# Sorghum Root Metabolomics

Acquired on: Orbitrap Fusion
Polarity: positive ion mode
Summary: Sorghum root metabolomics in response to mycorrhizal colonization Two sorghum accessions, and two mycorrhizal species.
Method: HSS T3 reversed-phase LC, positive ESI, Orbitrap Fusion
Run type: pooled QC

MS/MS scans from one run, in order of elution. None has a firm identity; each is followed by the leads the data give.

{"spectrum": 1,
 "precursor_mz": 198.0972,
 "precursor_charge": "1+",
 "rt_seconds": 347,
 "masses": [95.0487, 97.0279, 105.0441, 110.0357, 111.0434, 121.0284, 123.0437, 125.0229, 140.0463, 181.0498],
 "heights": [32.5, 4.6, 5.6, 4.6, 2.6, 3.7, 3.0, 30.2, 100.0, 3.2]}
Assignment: Unassigned.

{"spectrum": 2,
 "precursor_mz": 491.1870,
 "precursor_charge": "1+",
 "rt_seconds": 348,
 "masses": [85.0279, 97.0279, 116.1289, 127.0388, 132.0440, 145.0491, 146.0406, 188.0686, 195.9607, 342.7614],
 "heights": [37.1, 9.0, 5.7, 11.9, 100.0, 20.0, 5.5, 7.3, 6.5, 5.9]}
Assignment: Tentatively Proteacin, N#CC(OC1OC(CO)C(O)C(O)C1O)c1ccc(OC2OC(CO)C(O)C(O)C2O)cc1 or a related isomer (C20H27NO12, [M+NH4]+).
Candidates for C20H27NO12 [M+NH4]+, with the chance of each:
13% Proteacin, N#CC(OC1OC(CO)C(O)C(O)C1O)c1ccc(OC2OC(CO)C(O)C(O)C2O)cc1
3% Dhurrin 6'-glucoside, N#CC(OC1OC(COC2OC(CO)C(O)C(O)C2O)C(O)C(O)C1O)c1ccc(O)cc1
84% none of these
Peak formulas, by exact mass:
85.0279 C4H5O2+
97.0279 C5H5O2+
127.0388 C6H7O3+
132.0440 C8H6NO+
145.0491 C6H9O4+

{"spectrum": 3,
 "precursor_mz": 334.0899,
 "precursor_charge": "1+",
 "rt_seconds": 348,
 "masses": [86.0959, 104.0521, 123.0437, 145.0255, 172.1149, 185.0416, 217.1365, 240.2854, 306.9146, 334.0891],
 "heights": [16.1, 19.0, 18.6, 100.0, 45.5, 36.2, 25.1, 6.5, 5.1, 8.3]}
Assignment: Likely Dhurrin, N#CC(OC1OC(CO)C(O)C(O)C1O)c1ccc(O)cc1 or a close isomer (C14H17NO7, [M+Na]+).
Candidates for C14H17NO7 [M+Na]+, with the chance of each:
74% Dhurrin, N#CC(OC1OC(CO)C(O)C(O)C1O)c1ccc(O)cc1
4% p-Glucosyloxymandelonitrile, N#CC(O)c1ccc(OC2OC(CO)C(O)C(O)C2O)cc1
22% none of these
Peak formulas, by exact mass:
86.0959 C5H12N+
123.0437 C7H7O2+
145.0255 C7H6NaO2+
185.0416 C6H10NaO5+
334.0891 C14H17NNaO7+ precursor

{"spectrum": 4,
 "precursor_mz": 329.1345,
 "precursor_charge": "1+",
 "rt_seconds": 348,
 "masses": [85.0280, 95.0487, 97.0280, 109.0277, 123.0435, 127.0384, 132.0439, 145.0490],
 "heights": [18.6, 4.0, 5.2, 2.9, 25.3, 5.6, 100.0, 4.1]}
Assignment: Tentatively Dhurrin, N#CC(OC1OC(CO)C(O)C(O)C1O)c1ccc(O)cc1 or a related isomer (C14H17NO7, [M+NH4]+).
Candidates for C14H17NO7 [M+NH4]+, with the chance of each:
69% Dhurrin, N#CC(OC1OC(CO)C(O)C(O)C1O)c1ccc(O)cc1
31% none of these
Peak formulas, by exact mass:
85.0280 C4H5O2+
97.0280 C5H5O2+
123.0435 C7H7O2+
127.0384 C6H7O3+
132.0439 C8H6NO+
145.0490 C6H9O4+

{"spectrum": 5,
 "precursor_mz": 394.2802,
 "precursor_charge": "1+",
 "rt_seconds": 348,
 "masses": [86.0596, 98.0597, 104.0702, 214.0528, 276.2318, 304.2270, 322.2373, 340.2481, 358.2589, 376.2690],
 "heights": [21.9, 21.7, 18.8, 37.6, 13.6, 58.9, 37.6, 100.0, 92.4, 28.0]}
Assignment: Ion C19H40NO7+, likely [M+H]+ of C19H39NO7; structure open.

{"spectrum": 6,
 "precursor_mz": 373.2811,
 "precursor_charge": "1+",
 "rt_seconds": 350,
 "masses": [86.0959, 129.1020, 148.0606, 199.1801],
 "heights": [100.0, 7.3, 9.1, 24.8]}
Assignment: Likely isoleucylisoleucyllysine, CCC(C)C(N)C(=O)NC(C(=O)NC(CCCCN)C(=O)O)C(C)CC or a close isomer (C18H36N4O4, [M+H]+). Likely class: Polypeptides.
Peak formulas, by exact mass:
86.0959 C5H12N+
129.1020 C6H13N2O+
148.0606 C5H10NO4+
199.1801 C11H23N2O+

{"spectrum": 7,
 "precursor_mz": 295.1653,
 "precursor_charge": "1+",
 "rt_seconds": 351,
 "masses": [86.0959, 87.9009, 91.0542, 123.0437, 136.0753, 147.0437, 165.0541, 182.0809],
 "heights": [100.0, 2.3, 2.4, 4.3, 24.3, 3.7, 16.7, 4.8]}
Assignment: Likely H-Leu-Tyr-OH, CC(C)CC(N)C(=O)NC(Cc1ccc(O)cc1)C(=O)O or a close isomer (C15H22N2O4, [M+H]+). Likely class: Carboxylic acids and derivatives.
Candidates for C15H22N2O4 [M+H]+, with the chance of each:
48% H-Leu-Tyr-OH, CC(C)CC(N)C(=O)NC(Cc1ccc(O)cc1)C(=O)O
11% Ile-Tyr, CCC(C)C(N)C(=O)NC(Cc1ccc(O)cc1)C(=O)O
41% none of these
Peak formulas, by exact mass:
86.0959 C5H12N+
123.0437 C7H7O2+
136.0753 C8H10NO+
165.0541 C9H9O3+
182.0809 C9H12NO3+

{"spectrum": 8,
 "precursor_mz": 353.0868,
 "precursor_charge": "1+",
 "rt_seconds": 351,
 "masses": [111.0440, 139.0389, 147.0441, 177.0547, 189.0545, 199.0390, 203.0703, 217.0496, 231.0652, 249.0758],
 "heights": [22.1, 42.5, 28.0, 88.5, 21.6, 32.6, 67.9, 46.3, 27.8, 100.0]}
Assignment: Ion C16H17O9+, likely [M+H]+ of C16H16O9; structure open.
Peak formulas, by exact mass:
111.0440 C6H7O2+
139.0389 C7H7O3+
147.0441 C9H7O2+
177.0547 C10H9O3+
189.0545 C11H9O3+
199.0390 C12H7O3+
203.0703 C12H11O3+
217.0496 C12H9O4+
231.0652 C13H11O4+
249.0758 C13H13O5+

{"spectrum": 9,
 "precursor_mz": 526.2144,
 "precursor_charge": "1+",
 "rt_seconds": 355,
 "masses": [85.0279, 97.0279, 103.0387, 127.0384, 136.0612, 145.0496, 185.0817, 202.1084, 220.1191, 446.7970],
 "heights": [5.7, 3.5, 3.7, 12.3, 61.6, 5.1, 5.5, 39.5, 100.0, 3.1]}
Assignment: Ion C22H32N5O10+, likely [M+H]+ of C22H31N5O10; structure open.
Peak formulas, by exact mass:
85.0279 C4H5O2+
127.0384 C6H7O3+
136.0612 C5H6N5+
185.0817 C10H9N4+
202.1084 C10H12N5+
220.1191 C10H14N5O+

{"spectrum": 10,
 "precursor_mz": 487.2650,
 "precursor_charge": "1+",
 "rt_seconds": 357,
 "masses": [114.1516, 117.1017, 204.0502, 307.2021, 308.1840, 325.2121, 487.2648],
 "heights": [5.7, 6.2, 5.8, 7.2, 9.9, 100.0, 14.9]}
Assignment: Best ion formula, uncertain: C23H39N2O9+.

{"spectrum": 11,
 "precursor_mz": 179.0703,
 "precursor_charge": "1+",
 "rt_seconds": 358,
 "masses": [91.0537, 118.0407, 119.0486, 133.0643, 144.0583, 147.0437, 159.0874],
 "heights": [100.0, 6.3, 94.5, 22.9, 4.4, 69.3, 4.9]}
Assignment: Tentatively Methyl 4-hydroxycinnamate, COC(=O)C=Cc1ccc(O)cc1 or a related isomer (C10H10O3, [M+H]+).
Candidates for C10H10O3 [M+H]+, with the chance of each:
34% Methyl 4-hydroxycinnamate, COC(=O)C=Cc1ccc(O)cc1
66% none of these
Peak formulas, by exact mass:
91.0537 C7H7+ (C3H4O3 lost)
119.0486 C8H7O+ (C2H4O2 lost)
133.0643 C9H9O+ (CH2O2 lost)
147.0437 C9H7O2+ (CH4O lost)

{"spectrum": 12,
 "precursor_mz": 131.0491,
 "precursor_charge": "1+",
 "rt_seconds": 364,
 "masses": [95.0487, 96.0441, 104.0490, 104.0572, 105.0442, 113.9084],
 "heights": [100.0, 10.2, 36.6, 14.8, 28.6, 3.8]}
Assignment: Composition C9H7O+; not identified further. Another ion of the same compound would help confirm this.

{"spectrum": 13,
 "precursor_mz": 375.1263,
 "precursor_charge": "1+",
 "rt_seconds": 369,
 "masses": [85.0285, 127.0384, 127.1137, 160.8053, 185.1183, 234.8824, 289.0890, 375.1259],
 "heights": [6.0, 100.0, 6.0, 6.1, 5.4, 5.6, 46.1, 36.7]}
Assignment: Ion C14H24NaO10+, likely [M+Na]+ of C14H24O10; structure open. This scan alone may not settle the call.
Peak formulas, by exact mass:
85.0285 C4H5O2+
127.0384 C6H7O3+
289.0890 C10H18NaO8+ (C4H6O2 lost)
375.1259 C14H24NaO10+ precursor

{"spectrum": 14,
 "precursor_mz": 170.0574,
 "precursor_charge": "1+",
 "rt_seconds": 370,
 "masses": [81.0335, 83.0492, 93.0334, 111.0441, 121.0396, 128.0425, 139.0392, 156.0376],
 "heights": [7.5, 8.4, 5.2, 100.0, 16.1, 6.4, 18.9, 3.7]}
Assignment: Small ions: 111.0441 C6H7O2+, 93.0334 C6H5O+, 81.0335 C5H5O+.

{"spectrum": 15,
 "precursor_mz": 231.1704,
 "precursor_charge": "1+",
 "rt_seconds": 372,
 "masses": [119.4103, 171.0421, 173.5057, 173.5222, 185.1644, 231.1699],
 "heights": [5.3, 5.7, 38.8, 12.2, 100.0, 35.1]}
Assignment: Ion C11H23N2O3+, likely [M+H]+ of C11H22N2O3; structure open. This scan alone may not settle the call.
Peak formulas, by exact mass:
185.1644 C10H21N2O+ (CH2O2 lost)
231.1699 C11H23N2O3+ precursor
